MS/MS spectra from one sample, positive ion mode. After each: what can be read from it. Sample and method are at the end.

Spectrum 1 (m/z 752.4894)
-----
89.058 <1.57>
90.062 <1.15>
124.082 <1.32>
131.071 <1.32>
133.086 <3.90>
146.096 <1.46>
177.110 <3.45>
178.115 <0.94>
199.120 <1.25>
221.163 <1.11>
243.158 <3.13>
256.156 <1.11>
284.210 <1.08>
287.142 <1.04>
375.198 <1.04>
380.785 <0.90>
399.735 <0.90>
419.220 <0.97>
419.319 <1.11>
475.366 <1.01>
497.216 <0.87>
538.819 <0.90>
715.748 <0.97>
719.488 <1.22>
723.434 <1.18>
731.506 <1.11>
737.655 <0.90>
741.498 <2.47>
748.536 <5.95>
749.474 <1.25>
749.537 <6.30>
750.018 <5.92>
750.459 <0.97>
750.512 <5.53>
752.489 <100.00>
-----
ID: By mass alone: 146.096 C10H12N+, 133.086 C6H13O3+, 131.071 C6H11O3+. Often a marker: 133.086 (polyethylene glycol unit); isomers are possible. Retention 7.9 min.

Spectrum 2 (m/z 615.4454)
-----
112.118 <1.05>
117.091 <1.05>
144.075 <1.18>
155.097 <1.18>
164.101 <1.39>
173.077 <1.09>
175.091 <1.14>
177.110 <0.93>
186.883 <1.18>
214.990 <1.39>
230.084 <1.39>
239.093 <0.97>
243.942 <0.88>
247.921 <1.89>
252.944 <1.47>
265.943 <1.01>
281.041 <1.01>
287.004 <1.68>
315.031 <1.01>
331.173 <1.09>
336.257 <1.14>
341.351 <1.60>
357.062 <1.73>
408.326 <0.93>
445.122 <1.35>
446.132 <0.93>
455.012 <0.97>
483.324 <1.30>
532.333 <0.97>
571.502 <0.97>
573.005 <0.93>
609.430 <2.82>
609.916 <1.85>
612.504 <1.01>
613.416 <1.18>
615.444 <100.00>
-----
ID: Ion formula C32H64NaO9+; adduct and structure open. Another ion of the same compound would help confirm this. Retention 8.0 min.

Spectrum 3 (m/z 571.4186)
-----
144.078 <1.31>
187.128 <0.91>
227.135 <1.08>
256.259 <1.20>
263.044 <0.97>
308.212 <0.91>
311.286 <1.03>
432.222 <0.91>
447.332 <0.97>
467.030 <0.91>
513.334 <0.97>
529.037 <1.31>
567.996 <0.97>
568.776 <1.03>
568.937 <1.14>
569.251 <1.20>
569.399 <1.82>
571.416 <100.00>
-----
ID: Ion formula C30H60NaO8+; adduct and structure open. Another ion of the same compound would help confirm this. Retention 8.0 min.

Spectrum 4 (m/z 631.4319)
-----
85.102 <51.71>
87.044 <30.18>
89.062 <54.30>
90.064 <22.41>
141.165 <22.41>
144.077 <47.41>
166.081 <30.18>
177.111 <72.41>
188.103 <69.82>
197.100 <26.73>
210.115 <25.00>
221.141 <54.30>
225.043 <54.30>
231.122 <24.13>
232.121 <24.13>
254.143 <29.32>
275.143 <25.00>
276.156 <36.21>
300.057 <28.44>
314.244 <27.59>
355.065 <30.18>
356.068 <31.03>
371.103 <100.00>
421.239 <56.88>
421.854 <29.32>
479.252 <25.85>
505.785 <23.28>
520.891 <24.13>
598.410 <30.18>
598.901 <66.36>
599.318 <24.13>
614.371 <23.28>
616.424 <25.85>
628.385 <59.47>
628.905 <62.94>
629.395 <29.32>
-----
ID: By mass alone: 87.044 C4H7O2+, 85.102 C6H13+. Retention 8.0 min.

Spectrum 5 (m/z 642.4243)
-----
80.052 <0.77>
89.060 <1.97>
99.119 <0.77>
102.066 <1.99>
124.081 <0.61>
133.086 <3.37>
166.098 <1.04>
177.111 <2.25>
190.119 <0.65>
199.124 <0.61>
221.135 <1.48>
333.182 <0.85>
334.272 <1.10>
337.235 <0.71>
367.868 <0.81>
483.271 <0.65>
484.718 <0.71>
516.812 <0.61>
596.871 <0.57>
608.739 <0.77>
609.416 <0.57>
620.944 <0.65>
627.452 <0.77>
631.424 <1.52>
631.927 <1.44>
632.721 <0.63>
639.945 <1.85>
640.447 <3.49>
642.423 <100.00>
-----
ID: Best ion formula, uncertain: C31H64NO10S+. Retention 8.0 min.

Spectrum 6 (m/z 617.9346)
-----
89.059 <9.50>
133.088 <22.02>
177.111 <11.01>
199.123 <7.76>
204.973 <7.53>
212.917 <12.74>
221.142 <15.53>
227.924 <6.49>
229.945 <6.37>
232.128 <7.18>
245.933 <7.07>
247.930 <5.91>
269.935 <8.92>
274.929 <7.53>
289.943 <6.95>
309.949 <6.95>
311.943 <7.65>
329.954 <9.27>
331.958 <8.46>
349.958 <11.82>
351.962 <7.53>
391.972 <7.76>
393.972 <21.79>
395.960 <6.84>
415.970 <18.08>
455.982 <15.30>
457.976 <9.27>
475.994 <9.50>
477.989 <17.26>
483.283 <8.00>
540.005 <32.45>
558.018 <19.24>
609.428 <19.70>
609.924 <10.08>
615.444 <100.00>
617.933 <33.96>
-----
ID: Likely inorganic or metal-containing ion. Retention 8.0 min.

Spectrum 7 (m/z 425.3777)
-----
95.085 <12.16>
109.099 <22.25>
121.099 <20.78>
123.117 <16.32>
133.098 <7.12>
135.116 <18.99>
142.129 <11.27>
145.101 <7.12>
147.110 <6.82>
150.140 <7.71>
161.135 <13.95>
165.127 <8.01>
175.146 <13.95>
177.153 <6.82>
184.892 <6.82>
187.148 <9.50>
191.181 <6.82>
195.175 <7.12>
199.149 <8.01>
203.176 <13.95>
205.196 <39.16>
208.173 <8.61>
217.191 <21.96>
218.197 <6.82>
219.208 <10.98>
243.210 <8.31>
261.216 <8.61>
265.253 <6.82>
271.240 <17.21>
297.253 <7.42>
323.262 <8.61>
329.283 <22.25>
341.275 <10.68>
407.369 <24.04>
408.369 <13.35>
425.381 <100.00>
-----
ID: By mass alone: 165.127 C11H17O+, 145.101 C11H13+, 135.116 C10H15+, 123.117 C9H15+, 95.085 C7H11+. Retention 8.1 min.

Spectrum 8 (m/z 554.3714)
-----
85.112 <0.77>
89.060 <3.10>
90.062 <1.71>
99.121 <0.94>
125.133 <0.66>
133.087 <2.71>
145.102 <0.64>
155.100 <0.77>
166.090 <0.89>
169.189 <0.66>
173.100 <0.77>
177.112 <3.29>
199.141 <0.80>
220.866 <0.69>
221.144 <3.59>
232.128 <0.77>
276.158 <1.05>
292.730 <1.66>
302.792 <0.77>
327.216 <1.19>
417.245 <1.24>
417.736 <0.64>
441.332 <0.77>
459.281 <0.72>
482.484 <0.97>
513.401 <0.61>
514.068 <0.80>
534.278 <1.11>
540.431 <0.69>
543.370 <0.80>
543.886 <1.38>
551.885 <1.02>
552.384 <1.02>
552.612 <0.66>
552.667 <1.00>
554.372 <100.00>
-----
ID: By mass alone: 125.133 C9H17+, 89.060 C4H9O2+. Often a marker: 89.060 (polyethylene glycol unit); isomers are possible. Retention 8.1 min.

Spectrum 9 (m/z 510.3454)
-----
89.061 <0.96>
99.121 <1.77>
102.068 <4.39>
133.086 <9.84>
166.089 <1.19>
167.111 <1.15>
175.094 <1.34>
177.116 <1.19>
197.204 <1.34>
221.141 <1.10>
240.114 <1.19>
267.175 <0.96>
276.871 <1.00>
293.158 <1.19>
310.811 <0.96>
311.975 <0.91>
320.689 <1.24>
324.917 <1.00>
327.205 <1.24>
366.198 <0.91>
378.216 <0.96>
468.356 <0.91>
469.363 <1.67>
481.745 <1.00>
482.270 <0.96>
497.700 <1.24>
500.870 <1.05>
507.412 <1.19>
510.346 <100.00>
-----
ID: Best ion formula, uncertain: C25H54NO5P2+. This scan alone may not settle the call. Retention 8.1 min.

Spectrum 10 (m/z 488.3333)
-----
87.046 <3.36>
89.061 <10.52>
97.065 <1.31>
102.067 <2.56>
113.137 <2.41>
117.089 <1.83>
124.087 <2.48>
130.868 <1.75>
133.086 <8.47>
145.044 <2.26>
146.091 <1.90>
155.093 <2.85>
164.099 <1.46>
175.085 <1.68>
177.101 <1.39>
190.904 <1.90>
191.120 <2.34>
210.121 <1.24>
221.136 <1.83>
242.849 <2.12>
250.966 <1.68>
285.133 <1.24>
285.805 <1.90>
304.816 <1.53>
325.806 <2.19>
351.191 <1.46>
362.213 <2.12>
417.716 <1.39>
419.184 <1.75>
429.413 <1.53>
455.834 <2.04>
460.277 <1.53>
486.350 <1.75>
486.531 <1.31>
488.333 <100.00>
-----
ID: By mass alone: 133.086 C6H13O3+, 97.065 C6H9O+. Often a marker: 133.086 (polyethylene glycol unit); isomers are possible. Retention 8.1 min.

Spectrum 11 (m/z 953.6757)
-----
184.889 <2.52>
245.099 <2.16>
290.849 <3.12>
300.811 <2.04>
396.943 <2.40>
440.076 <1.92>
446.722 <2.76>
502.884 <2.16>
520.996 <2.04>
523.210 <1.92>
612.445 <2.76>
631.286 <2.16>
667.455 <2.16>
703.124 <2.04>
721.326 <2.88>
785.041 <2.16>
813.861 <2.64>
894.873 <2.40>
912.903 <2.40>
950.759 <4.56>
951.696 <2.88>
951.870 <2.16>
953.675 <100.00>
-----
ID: Ion formula C48H98NaO16+; adduct and structure open. Another ion of the same compound would help confirm this. Retention 8.1 min.

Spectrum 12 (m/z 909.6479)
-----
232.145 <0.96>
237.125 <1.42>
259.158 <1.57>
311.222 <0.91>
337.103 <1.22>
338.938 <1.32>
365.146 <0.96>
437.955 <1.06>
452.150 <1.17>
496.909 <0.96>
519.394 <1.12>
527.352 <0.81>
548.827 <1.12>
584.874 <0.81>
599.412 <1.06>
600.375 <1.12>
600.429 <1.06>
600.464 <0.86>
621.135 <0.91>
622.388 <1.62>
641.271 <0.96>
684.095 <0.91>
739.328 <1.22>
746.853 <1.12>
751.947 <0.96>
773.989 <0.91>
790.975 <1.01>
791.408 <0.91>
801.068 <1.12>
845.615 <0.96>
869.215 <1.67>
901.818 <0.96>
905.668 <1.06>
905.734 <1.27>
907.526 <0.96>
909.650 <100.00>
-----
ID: Best ion formula, uncertain: C46H94NaO15+. Another ion of the same compound would help confirm this. Retention 8.1 min.

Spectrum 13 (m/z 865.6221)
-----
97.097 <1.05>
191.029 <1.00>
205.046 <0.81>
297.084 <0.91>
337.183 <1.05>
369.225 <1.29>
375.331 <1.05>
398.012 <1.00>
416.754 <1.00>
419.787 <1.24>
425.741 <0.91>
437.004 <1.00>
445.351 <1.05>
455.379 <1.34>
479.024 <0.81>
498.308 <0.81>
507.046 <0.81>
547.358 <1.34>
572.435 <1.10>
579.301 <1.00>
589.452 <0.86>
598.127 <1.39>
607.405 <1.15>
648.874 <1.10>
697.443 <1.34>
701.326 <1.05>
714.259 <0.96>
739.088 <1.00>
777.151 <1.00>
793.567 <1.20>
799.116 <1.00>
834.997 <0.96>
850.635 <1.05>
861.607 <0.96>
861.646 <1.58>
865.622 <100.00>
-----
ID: Best ion formula, uncertain: C44H90NaO14+. Another ion of the same compound would help confirm this. Retention 8.2 min.

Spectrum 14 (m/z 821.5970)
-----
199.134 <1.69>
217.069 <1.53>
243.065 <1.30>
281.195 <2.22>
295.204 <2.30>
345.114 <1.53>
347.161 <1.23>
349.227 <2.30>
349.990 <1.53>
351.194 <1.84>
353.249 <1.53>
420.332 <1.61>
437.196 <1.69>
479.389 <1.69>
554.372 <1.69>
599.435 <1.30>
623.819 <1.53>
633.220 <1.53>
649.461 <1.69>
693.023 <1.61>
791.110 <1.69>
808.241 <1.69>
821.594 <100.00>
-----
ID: Best ion formula, uncertain: C42H86NaO13+. Another ion of the same compound would help confirm this. Retention 8.2 min.

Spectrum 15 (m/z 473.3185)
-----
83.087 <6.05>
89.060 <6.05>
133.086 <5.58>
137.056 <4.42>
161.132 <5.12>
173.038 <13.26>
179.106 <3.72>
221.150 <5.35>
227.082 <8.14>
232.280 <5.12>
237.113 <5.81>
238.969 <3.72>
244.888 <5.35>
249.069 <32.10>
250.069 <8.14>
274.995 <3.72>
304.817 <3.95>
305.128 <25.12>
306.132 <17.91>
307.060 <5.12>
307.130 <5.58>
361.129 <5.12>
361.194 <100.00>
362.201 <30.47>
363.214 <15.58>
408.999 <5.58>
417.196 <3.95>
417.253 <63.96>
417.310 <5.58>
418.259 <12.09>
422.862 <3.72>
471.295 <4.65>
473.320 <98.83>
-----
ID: Likely formula C29H45O3P ([M+H]+, ion C29H46O3P+). Retention 8.2 min.

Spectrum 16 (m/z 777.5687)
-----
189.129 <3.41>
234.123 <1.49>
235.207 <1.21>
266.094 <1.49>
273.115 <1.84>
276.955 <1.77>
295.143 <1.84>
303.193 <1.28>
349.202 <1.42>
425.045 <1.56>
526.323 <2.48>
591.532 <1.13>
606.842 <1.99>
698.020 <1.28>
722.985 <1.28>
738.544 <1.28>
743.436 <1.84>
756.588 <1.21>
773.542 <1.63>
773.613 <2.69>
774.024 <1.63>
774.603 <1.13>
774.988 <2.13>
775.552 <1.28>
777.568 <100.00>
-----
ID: Ion formula C40H82NaO12+; adduct and structure open. Another ion of the same compound would help confirm this. Retention 8.2 min.
